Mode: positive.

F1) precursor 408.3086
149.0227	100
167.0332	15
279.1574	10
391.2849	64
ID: Likely formula C24H38O4 ([M+NH4]+, ion C24H42NO4+). Likely class: Benzene and substituted derivatives. Confidence 0.87. Elutes at 3.9 min.
Possible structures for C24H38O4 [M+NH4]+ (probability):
  Bis(2-ethylhexyl) terephthalate, CCCCC(CC)COC(=O)c1ccc(C(=O)OCC(CC)CCCC)cc1 30%
  bis(2-ethylhexyl) benzene-1,3-dicarboxylate, CCCCC(CC)COC(=O)c1cccc(C(=O)OCC(CC)CCCC)c1 9%
  dioctyl benzene-1,4-dicarboxylate, CCCCCCCCOC(=O)c1ccc(C(=O)OCCCCCCCC)cc1 6%
  bis(6-methylheptyl) benzene-1,3-dicarboxylate, CC(C)CCCCCOC(=O)c1cccc(C(=O)OCCCCCC(C)C)c1 4%
  dioctyl benzene-1,3-dicarboxylate, CCCCCCCCOC(=O)c1cccc(C(=O)OCCCCCCCC)c1 4%
  none of these 47%
Annotated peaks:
  149.0227 C8H5O3+
  167.0332 C8H7O4+
  279.1574 C16H23O4+
  391.2849 C24H39O4+

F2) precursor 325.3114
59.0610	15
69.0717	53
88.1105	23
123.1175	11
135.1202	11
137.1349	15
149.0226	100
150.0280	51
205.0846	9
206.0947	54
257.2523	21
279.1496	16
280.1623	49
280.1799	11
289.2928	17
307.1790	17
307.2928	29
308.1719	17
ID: Low-mass fragments fit 123.1175 C9H15+, 59.0610 C2H7N2+. Elutes at 4.2 min.

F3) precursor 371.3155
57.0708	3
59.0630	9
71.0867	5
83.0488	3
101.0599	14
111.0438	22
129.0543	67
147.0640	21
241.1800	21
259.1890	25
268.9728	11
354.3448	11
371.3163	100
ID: Likely formula C22H42O4 ([M+H]+, ion C22H43O4+). Likely class: Fatty Acyls. A better scan would help confirm this. Confidence 0.87. Elutes at 4.2 min.
Possible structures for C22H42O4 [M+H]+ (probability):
  Di(2-ethylhexyl) adipate, CCCCC(CC)COC(=O)CCCCC(=O)OCC(CC)CCCC 30%
  Dioctyl adipate, CCCCCCCCOC(=O)CCCCC(=O)OCCCCCCCC 11%
  bis(3-methylheptyl) hexanedioate, CCCCC(C)CCOC(=O)CCCCC(=O)OCCC(C)CCCC 3%
  none of these 56%
Annotated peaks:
  57.0708 C4H9+
  83.0488 C5H7O+
  101.0599 C5H9O2+
  111.0438 C6H7O2+
  129.0543 C6H9O3+
  241.1800 C14H25O3+
  259.1890 C14H27O4+
  371.3163 precursor

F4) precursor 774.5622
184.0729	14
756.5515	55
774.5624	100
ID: Probably PC 34:2;O, C42H80NO9P, as [M+H]+. Confidence 0.75. Elutes at 4.5 min.
Annotated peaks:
  184.0729 C5H15NO4P+
  756.5515 C42H79NO8P+
  774.5624 precursor

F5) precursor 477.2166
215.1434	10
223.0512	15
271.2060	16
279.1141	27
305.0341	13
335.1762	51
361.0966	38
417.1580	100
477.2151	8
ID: Ranked ion formulas (unconfirmed): C31H29N2O3+ 0.18. Elutes at 4.6 min.

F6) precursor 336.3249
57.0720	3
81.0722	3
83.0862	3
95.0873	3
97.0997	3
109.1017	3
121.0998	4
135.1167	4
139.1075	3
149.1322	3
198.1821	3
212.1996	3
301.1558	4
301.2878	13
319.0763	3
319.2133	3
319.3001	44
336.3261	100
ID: Tentative composition C22H42NO+. Confidence 0.78. Elutes at 3.9 min.
Annotated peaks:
  83.0862 C6H11+
  109.1017 C8H13+
  135.1167 C10H15+
  149.1322 C11H17+
  212.1996 C13H26NO+
  301.2878 C22H37+
  319.3001 C22H39O+
  336.3261 precursor

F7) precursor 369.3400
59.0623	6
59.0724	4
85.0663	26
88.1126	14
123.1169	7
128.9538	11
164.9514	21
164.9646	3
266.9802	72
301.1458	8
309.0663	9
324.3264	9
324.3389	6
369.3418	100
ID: Low-mass fragments fit 123.1169 C9H15+, 88.1126 C5H14N+. Elutes at 4.0 min.

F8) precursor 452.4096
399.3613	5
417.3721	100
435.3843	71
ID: Likely formula C28H50O3 ([M+NH4]+, ion C28H54NO3+). Confidence 0.76. Elutes at 4.0 min.
Possible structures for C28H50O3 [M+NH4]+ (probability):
  15-(5-nonylfuran-2-yl)pentadecanoic acid, CCCCCCCCCc1ccc(CCCCCCCCCCCCCCC(=O)O)o1 40%
  none of these 60%
Annotated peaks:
  399.3613 C28H47O+
  417.3721 C28H49O2+
  435.3843 C28H51O3+

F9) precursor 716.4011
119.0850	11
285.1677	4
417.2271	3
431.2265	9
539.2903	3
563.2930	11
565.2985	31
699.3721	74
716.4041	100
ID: Losses from the precursor: NH3 to 699.3721. Low-mass fragments fit 119.0850 C9H11+. Elutes at 4.2 min.

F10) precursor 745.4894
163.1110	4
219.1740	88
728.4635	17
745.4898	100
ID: [M+NH4]+ of C44H61N3O6; best candidate, uncertain: CC(C)(C)c1cc(Cn2c(=O)n(Cc3cc(C(C)(C)C)c(O)c(C(C)(C)C)c3)c(=O)n(Cc3cc(C(C)(C)C)c(O)c(C(C)(C)C)c3)c2=O)ccc1O. Likely class: Benzene and substituted derivatives. Confidence 0.67. Elutes at 4.2 min.
Possible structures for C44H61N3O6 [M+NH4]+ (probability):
  CC(C)(C)c1cc(Cn2c(=O)n(Cc3cc(C(C)(C)C)c(O)c(C(C)(C)C)c3)c(=O)n(Cc3cc(C(C)(C)C)c(O)c(C(C)(C)C)c3)c2=O)ccc1O 67%
  none of these 33%
Annotated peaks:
  163.1110 C11H15O+
  219.1740 C15H23O+
  728.4635 C44H62N3O6+
  745.4898 precursor

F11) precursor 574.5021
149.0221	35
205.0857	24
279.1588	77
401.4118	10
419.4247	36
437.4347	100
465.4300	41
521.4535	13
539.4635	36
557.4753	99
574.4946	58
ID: Losses from the precursor: NH3 to 557.4753, H2O + NH3 to 539.4635. Ranked ion formulas (unconfirmed): C33H68NO6+ 0.87. The first would be C33H64O6 as [M+NH4]+. Assuming C33H68NO6+: fragments: 557.4753 C33H65O6+, 539.4635 C33H63O5+, 521.4535 C33H61O4+, 465.4300 C30H57O3+, 437.4347 C29H57O2+. Elutes at 4.2 min.

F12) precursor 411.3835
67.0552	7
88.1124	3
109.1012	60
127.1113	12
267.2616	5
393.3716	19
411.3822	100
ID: The ion is C26H51O3+. Likely class: Fatty Acyls. A better scan would help confirm this. Confidence 0.94. Elutes at 4.6 min.
Annotated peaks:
  109.1012 C8H13+
  127.1113 C8H15O+
  393.3716 C26H49O2+
  411.3822 precursor

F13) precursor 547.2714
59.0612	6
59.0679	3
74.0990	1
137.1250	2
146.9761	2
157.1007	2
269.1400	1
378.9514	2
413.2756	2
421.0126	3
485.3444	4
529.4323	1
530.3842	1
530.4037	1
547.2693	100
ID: Low-mass fragments fit 157.1007 C12H13+, 59.0612 C2H7N2+. Elutes at 4.6 min.

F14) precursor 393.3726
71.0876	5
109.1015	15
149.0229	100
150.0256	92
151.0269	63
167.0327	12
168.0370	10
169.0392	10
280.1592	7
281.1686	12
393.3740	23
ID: Tentative composition C26H49O2+. Another ion of the same compound would help confirm this. Much of the strong signal is not assigned to this ion. Elutes at 4.6 min.

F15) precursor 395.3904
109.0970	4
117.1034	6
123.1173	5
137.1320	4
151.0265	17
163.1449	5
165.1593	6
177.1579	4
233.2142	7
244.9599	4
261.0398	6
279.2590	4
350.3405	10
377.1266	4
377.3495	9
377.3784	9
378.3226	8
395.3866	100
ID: Tentative composition C26H51O2+. A better scan would help confirm this. Elutes at 3.8 min.

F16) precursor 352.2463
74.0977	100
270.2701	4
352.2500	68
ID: Tentative composition C20H34NO4+. A better scan would help confirm this. Elutes at 4.0 min.

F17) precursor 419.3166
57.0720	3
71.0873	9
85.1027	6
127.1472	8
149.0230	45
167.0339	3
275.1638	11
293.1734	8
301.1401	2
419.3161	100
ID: Likely Diisononyl phthalate, CC(C)CCCCCCOC(=O)c1ccccc1C(=O)OCCCCCCC(C)C or a close isomer (C26H42O4, [M+H]+). Likely class: Benzene and substituted derivatives. Confidence 0.76. Elutes at 4.3 min.
Possible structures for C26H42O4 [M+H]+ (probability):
  Diisononyl phthalate, CC(C)CCCCCCOC(=O)c1ccccc1C(=O)OCCCCCCC(C)C 76%
  Bis(3,5,5-trimethylhexyl) phthalate, CC(CCOC(=O)c1ccccc1C(=O)OCCC(C)CC(C)(C)C)CC(C)(C)C 8%
  none of these 16%
Annotated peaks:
  127.1472 C9H19+
  149.0230 C8H5O3+
  167.0339 C8H7O4+
  275.1638 C17H23O3+
  293.1734 C17H25O4+
  419.3161 precursor

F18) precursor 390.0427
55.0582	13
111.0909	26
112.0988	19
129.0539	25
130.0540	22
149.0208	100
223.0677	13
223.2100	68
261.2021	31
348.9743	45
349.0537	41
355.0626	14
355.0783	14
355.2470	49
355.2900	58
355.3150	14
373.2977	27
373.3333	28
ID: Low-mass fragments fit 111.0909 C6H11N2+. Elutes at 3.8 min.

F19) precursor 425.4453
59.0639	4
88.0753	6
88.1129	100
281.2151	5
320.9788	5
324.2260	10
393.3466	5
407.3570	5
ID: Low-mass fragments fit 88.1129 C5H14N+, 88.0753 C4H10NO+. Ranked ion formulas (unconfirmed): C27H57N2O+ 0.21. Elutes at 4.6 min.

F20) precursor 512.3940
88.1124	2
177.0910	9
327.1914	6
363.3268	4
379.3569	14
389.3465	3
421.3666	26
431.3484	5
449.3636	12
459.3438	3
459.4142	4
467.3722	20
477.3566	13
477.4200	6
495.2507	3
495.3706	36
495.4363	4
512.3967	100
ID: Likely formula C29H50O6 ([M+NH4]+, ion C29H54NO6+). A better scan would help confirm this. Confidence 0.82. Elutes at 3.9 min.
Annotated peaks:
  177.0910 C11H13O2+
  363.3268 C24H43O2+
  379.3569 C25H47O2+
  421.3666 C27H49O3+
  449.3636 C28H49O4+
  467.3722 C28H51O5+
  477.3566 C29H49O5+
  512.3967 precursor

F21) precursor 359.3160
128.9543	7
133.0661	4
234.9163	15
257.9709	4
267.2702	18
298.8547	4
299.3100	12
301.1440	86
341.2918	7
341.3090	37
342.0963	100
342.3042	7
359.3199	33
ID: The ion is C21H43O4+. A better scan would help confirm this. Elutes at 3.7 min.

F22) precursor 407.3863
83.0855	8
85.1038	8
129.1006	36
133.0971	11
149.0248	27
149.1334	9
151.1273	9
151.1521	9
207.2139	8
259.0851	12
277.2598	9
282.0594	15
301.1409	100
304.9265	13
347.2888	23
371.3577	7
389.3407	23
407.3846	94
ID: Low-mass fragments fit 133.0971 C5H13N2O2+, 83.0855 C6H11+. Elutes at 3.7 min.

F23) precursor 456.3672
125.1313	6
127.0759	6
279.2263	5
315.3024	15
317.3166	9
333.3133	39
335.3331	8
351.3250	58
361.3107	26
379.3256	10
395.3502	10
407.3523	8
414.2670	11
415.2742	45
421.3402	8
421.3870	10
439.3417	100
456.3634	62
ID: Losses from the precursor: NH3 to 439.3417. Low-mass fragments fit 127.0759 C7H11O2+. Elutes at 4.0 min.

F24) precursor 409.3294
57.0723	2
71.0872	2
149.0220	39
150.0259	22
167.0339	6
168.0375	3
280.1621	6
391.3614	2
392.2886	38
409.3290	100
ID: Tentative composition C23H46NaO4+. Another ion of the same compound would help confirm this. Elutes at 4.0 min.

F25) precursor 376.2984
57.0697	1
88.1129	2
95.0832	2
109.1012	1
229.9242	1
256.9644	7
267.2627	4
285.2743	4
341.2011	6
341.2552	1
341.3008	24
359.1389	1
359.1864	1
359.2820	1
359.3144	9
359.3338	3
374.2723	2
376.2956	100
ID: Tentative composition C22H43KNO+. Another ion of the same compound would help confirm this. Elutes at 4.5 min.

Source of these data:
Organism: Homo sapiens
Material: serum
Time: 1 month
Clinical group: fatty liver disease (NAFLD)
Treatment: subcutaneous leptin
Method: positive mode QTOF
Title: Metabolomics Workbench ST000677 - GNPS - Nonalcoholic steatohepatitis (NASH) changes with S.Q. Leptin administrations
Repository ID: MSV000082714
